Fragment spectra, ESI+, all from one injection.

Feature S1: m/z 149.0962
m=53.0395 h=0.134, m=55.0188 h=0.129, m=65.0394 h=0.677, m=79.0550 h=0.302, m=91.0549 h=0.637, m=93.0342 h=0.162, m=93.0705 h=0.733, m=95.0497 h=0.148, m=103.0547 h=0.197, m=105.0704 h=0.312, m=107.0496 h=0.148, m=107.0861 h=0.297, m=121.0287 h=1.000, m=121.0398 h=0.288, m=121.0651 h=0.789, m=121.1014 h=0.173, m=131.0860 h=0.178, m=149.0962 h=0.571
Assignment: Composition C10H13O+; not identified further. Estimated probability 1.00. Energy setting: 27.5.
Fragment ions: 53.0395 C4H5+ (C6H8O lost); 55.0188 C3H3O+ (C7H10 lost); 65.0394 C5H5+ (C5H8O lost); 79.0550 C6H7+ (C4H6O lost); 91.0549 C7H7+ (C3H6O lost); 93.0342 C6H5O+ (C4H8 lost); 93.0705 C7H9+ (C3H4O lost); 95.0497 C6H7O+ (C4H6 lost); 103.0547 C8H7+ (C2H6O lost); 105.0704 C8H9+ (C2H4O lost); 107.0496 C7H7O+ (C3H6 lost); 107.0861 C8H11+ (C2H2O lost); 121.0651 C8H9O+ (C2H4 lost); 121.1014 C9H13+ (CO lost); 131.0860 C10H11+ (H2O lost); 149.0962 C10H13O+ (precursor)

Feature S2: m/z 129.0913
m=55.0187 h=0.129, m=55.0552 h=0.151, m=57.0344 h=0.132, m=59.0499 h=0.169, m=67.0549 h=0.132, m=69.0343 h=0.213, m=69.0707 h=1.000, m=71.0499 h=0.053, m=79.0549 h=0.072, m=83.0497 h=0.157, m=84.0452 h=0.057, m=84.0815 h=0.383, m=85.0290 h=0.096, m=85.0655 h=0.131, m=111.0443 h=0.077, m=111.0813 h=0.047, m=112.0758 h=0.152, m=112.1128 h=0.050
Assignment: Mass differences fit C2H6O to 83.0497, C2H4O2 to 69.0707. Fragments with one fitting formula: 85.0655 C5H9O+, 85.0290 C4H5O2+, 83.0497 C5H7O+. Energy setting: 27.5.

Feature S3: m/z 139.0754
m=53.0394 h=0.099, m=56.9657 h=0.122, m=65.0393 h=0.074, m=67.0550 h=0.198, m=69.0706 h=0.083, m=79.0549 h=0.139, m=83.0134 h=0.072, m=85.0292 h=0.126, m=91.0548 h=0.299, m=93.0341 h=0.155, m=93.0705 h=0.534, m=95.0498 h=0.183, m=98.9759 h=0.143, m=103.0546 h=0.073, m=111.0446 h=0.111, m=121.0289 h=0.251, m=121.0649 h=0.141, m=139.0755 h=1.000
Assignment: Likely formula C8H10O2 ([M+H]+, ion C8H11O2+). Estimated probability 0.72. Energy setting: 27.5.
Fragment ions: 53.0394 C4H5+ (C4H6O2 lost); 65.0393 C5H5+ (C3H6O2 lost); 67.0550 C5H7+ (C3H4O2 lost); 69.0706 C5H9+ (C3H2O2 lost); 79.0549 C6H7+ (C2H4O2 lost); 83.0134 C4H3O2+ (C4H8 lost); 85.0292 C4H5O2+ (C4H6 lost); 91.0548 C7H7+ (CH4O2 lost); 93.0341 C6H5O+ (C2H6O lost); 93.0705 C7H9+ (CH2O2 lost); 95.0498 C6H7O+ (C2H4O lost); 103.0546 C8H7+ (2 H2O lost); 111.0446 C6H7O2+ (C2H4 lost); 121.0649 C8H9O+ (H2O lost); 139.0755 C8H11O2+ (precursor)

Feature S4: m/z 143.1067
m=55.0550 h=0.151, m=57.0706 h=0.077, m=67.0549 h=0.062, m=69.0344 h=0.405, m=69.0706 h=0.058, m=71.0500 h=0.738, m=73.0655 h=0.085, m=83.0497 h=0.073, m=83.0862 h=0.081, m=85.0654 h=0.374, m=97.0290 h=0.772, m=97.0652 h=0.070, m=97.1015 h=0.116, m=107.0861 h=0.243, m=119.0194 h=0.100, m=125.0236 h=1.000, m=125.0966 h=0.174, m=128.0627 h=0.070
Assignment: Composition C8H15O2+; not identified further. Estimated probability 0.99. Energy setting: 27.5.
Fragment ions: 55.0550 C4H7+ (C4H8O2 lost); 57.0706 C4H9+ (C4H6O2 lost); 67.0549 C5H7+ (C3H8O2 lost); 69.0344 C4H5O+ (C4H10O lost); 69.0706 C5H9+ (C3H6O2 lost); 71.0500 C4H7O+ (C4H8O lost); 73.0655 C4H9O+ (C4H6O lost); 83.0497 C5H7O+ (C3H8O lost); 83.0862 C6H11+ (C2H4O2 lost); 85.0654 C5H9O+ (C3H6O lost); 97.0652 C6H9O+ (C2H6O lost); 97.1015 C7H13+ (CH2O2 lost); 107.0861 C8H11+ (2 H2O lost); 125.0966 C8H13O+ (H2O lost)

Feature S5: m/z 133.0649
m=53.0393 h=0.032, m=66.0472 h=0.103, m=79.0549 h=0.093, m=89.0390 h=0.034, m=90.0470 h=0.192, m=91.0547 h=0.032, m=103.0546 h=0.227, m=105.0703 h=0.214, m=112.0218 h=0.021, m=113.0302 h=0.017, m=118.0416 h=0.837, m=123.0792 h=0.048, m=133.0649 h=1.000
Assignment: Ion formula probably C9H9O+. The call may need more than this one scan. Estimated probability 0.84. Energy setting: 27.5.
Fragment ions: 79.0549 C6H7+ (C3H2O lost); 89.0390 C7H5+ (C2H4O lost); 90.0470 C7H6+•; 103.0546 C8H7+ (CH2O lost); 105.0703 C8H9+ (CO lost); 118.0416 C8H6O+•; 133.0649 C9H9O+ (precursor)

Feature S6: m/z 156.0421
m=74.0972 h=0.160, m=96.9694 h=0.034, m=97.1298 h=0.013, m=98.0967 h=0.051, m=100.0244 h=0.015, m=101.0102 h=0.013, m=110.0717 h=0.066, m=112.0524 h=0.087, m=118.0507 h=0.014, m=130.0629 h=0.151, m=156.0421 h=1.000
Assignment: Mass differences fit CO2 to 112.0524, C3H9N to 96.9694. Energy setting: 27.5.

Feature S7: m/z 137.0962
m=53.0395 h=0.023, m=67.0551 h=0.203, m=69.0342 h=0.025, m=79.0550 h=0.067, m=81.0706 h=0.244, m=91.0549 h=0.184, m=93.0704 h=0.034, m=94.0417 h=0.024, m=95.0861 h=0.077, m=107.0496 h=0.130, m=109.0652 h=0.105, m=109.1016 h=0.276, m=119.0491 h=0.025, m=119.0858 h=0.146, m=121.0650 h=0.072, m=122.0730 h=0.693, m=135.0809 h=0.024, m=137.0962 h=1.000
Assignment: Likely formula C9H12O ([M+H]+, ion C9H13O+). Estimated probability 0.89. Energy setting: 27.5.
Fragment ions: 67.0551 C5H7+ (C4H6O lost); 79.0550 C6H7+ (C3H6O lost); 81.0706 C6H9+ (C3H4O lost); 91.0549 C7H7+ (C2H6O lost); 93.0704 C7H9+ (C2H4O lost); 95.0861 C7H11+ (C2H2O lost); 107.0496 C7H7O+ (C2H6 lost); 109.0652 C7H9O+ (C2H4 lost); 109.1016 C8H13+ (CO lost); 119.0858 C9H11+ (H2O lost); 121.0650 C8H9O+ (CH4 lost); 122.0730 C8H10O+•; 137.0962 C9H13O+ (precursor)
Chance of each structure for C9H12O [M+H]+: 2,4,4-trimethylcyclohexa-2,5-dien-1-one, CC1=CC(C)(C)C=CC1=O: 0.22; 2,3,6-Trimethylphenol, Cc1ccc(C)c(O)c1C: 0.15; 2,3,5-trimethylphenol, Cc1cc(C)c(C)c(O)c1: 0.09; 2,3,4-trimethylcyclohexa-2,5-dien-1-one, CC1=C(C)C(C)C=CC1=O: 0.06; 3,4,5-trimethylphenol, Cc1cc(O)cc(C)c1C: 0.06; none of these: 0.42

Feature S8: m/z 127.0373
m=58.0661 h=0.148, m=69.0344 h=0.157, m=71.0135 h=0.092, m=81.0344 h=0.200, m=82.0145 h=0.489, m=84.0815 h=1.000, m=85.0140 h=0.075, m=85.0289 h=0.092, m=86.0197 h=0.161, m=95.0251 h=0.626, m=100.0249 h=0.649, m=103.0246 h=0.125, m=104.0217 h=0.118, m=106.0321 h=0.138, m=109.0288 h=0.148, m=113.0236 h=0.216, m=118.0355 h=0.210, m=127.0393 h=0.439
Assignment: Fragments with one fitting formula: 113.0236 C5H5O3+, 85.0289 C4H5O2+. Energy setting: 27.5.

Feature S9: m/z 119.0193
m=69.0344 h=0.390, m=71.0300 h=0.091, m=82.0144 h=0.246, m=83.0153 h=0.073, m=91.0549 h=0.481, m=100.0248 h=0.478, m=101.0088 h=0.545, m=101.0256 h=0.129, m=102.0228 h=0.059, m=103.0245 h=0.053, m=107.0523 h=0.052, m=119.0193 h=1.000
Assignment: Likely magnesium adduct ion: MgC2H7O4+. Estimated probability 0.61. Energy setting: 27.5.

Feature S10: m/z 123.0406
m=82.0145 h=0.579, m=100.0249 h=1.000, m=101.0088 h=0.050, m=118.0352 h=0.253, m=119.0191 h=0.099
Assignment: Likely magnesium adduct ion: MgC4H7N2O+. Estimated probability 0.82. Energy setting: 27.5.

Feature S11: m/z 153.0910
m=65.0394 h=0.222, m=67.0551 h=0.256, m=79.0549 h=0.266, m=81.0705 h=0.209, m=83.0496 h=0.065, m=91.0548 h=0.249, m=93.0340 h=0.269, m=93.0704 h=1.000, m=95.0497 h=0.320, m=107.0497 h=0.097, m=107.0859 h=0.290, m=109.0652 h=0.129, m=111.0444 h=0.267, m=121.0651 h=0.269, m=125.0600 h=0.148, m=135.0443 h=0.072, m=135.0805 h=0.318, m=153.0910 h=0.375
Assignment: Ion formula probably C9H13O2+. The call may need more than this one scan. Estimated probability 0.74. Energy setting: 27.5.
Fragment ions: 65.0394 C5H5+ (C4H8O2 lost); 67.0551 C5H7+ (C4H6O2 lost); 79.0549 C6H7+ (C3H6O2 lost); 81.0705 C6H9+ (C3H4O2 lost); 83.0496 C5H7O+ (C4H6O lost); 91.0548 C7H7+ (C2H6O2 lost); 93.0340 C6H5O+ (C3H8O lost); 93.0704 C7H9+ (C2H4O2 lost); 95.0497 C6H7O+ (C3H6O lost); 107.0497 C7H7O+ (C2H6O lost); 107.0859 C8H11+ (CH2O2 lost); 109.0652 C7H9O+ (C2H4O lost); 111.0444 C6H7O2+ (C3H6 lost); 121.0651 C8H9O+ (CH4O lost); 125.0600 C7H9O2+ (C2H4 lost); 135.0805 C9H11O+ (H2O lost); 153.0910 C9H13O2+ (precursor)

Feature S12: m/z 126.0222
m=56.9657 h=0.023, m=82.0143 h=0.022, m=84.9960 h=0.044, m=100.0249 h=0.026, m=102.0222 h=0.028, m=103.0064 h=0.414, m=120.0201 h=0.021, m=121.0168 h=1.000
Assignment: Likely calcium adduct ion: CaC4H8NO+. Estimated probability 0.69. Energy setting: 27.5.

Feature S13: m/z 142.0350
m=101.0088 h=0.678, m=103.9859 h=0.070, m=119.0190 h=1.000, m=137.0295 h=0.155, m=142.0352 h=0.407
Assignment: Likely magnesium adduct ion: MgC4H8NO3+. Estimated probability 0.95. Energy setting: 27.5.

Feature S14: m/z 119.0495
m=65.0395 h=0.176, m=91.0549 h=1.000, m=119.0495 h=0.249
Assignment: Ion formula probably C8H7O+. Estimated probability 0.84. Energy setting: 27.5.
Fragment ions: 65.0395 C5H5+ (C3H2O lost); 91.0549 C7H7+ (CO lost); 119.0495 C8H7O+ (precursor)
Chance of each structure: Benzofuran, c1ccc2occc2c1 as [M+H]+: 0.27; Phenylacetic acid, O=C(O)Cc1ccccc1 as [M+H-H2O]+: 0.05; Isobenzofuran, c1ccc2cocc2c1 as [M+H]+: 0.03; none of these: 0.65

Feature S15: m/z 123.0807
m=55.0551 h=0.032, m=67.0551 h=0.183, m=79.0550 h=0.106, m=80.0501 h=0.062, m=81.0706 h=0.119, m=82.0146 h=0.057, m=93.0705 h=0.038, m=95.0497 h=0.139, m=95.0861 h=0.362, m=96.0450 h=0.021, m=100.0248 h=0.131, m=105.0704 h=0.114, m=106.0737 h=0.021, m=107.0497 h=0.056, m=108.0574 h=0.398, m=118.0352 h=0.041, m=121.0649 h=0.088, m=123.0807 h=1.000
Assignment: Likely formula C8H10O ([M+H]+, ion C8H11O+). Estimated probability 0.72. Energy setting: 27.5.
Fragment ions: 55.0551 C4H7+ (C4H4O lost); 67.0551 C5H7+ (C3H4O lost); 79.0550 C6H7+ (C2H4O lost); 81.0706 C6H9+ (C2H2O lost); 93.0705 C7H9+ (CH2O lost); 95.0497 C6H7O+ (C2H4 lost); 95.0861 C7H11+ (CO lost); 105.0704 C8H9+ (H2O lost); 107.0497 C7H7O+ (CH4 lost); 108.0574 C7H8O+•; 123.0807 C8H11O+ (precursor)

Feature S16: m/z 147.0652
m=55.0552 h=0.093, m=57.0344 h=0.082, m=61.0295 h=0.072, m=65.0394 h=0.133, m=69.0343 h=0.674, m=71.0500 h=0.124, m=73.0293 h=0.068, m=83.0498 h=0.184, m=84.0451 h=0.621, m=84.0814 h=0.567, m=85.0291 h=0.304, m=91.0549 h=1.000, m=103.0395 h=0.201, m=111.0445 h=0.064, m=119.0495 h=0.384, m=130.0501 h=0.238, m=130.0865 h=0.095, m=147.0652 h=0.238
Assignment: Mass differences fit CH2O2 + H2O to 83.0498. Fragments with one fitting formula: 103.0395 C4H7O3+, 85.0291 C4H5O2+, 84.0814 C5H10N+, 84.0451 C4H6NO+, 83.0498 C5H7O+. Often a marker: 84.0814 (lysine or pipecolate immonium), 84.0451 (glutamate or glutamine fragment); isomers are possible. Energy setting: 27.5.

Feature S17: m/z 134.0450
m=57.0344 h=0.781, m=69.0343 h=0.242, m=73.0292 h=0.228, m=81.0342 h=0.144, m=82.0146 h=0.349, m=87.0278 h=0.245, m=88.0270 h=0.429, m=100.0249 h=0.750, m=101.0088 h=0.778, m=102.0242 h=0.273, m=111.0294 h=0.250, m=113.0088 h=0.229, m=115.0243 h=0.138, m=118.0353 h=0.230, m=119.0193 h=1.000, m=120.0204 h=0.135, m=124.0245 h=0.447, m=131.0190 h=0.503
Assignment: Unknown. Energy setting: 27.5.

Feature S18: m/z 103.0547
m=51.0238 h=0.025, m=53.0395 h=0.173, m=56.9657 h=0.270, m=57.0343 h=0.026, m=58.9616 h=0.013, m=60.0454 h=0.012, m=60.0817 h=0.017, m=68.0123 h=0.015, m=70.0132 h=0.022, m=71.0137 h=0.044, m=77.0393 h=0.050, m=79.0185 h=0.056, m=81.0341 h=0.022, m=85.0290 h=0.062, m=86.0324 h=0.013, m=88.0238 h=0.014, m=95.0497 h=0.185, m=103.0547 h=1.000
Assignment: Unassigned. Energy setting: 27.5.

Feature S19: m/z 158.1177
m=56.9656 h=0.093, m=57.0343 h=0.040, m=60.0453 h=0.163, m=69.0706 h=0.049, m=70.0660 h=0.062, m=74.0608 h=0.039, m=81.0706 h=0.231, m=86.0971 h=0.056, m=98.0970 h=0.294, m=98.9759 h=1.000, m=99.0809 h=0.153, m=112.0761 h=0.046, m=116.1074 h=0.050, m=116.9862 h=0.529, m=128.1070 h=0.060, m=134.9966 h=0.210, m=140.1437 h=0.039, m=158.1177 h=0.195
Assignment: Likely formula C8H15NO2 ([M+H]+, ion C8H16NO2+). Some main peaks are unassigned, so the spectrum may be mixed. Energy setting: 27.5.

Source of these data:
Species named by the depositors: Gardenia jasminoides
Instrument: Q Exactive
Title: Reference metabolome of Gardenia jasminoides, several tissues, redundant spectra removed
